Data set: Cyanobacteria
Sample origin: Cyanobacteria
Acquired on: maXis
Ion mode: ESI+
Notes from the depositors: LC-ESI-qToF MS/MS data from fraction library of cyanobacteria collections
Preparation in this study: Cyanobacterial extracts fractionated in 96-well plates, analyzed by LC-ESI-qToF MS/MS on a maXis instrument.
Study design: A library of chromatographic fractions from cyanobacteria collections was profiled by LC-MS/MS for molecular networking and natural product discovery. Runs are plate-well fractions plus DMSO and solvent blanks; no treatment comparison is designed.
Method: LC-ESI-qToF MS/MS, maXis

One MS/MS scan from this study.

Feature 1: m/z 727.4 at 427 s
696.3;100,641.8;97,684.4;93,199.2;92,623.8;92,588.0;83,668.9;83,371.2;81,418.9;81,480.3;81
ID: Tentative composition C38H62N4NaO8+. The selected precursor is its M+2 isotope peak.
